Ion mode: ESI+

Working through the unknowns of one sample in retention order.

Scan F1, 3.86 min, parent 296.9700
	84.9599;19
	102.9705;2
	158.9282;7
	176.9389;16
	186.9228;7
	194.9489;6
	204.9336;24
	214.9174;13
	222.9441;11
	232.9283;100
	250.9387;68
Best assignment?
Reads as inorganic or metal-containing ion. Estimated probability 0.80.

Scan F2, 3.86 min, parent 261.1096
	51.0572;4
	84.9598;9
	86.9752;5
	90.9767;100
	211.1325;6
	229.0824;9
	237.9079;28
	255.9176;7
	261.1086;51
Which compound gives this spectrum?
Ion formula probably C13H18NaO4+. The call may need more than this one scan. Much of the strong signal is not assigned to this ion.

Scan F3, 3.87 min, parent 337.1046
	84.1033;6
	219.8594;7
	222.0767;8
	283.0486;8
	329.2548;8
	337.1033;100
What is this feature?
Ion formula probably C18H18NaO5+. This scan alone may not settle the call.

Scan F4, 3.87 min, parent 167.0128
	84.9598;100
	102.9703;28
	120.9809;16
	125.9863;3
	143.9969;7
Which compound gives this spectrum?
Reads as inorganic or metal-containing ion. Estimated probability 0.80.

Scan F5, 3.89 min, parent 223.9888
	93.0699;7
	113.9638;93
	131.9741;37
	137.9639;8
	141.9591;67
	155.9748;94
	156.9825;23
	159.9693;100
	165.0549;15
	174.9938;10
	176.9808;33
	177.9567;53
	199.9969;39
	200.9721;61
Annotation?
Reads as inorganic or metal-containing ion. Estimated probability 0.80.

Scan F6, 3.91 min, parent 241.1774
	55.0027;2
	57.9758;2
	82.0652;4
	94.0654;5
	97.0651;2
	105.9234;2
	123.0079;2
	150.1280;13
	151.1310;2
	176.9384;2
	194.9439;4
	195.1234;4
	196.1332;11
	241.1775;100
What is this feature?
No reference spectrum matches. No formula scored well.

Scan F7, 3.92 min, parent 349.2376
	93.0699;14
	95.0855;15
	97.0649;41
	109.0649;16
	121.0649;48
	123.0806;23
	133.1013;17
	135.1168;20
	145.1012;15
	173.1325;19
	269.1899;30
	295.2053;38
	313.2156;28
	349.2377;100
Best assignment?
[M+H]+ of C21H32O4; best candidate, uncertain: 20beta-dihydrocorticosterone, CC12CCC(=O)C=C1CCC1C2C(O)CC2(C)C(C(O)CO)CCC12. Estimated probability 0.53.
Annotated peaks: 93.0699 C7H9+ | 95.0855 C7H11+ | 97.0649 C6H9O+ | 109.0649 C7H9O+ | 121.0649 C8H9O+ | 123.0806 C8H11O+ | 133.1013 C10H13+ | 135.1168 C10H15+ | 145.1012 C11H13+ | 173.1325 C13H17+ (C8H16O4 lost) | 269.1899 C19H25O+ (C2H8O3 lost) | 295.2053 C21H27O+ (3 H2O lost) | 313.2156 C21H29O2+ (2 H2O lost) | 349.2377 C21H33O4+ precursor
Chance of each structure for C21H32O4 [M+H]+: 20beta-dihydrocorticosterone, CC12CCC(=O)C=C1CCC1C2C(O)CC2(C)C(C(O)CO)CCC12 (0.53) | CC12CCC3C(CCC4=CC(=O)CC(O)C43C)C1CCC2C(O)CO (0.05) | not listed (0.42)

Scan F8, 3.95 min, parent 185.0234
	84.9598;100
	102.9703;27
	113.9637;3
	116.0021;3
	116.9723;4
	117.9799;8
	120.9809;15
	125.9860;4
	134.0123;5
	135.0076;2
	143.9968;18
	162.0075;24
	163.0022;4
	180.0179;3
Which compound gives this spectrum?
Probably not a sample metabolite as such: calcium adduct ion, CaC5H9N2O3+. Estimated probability 0.93.
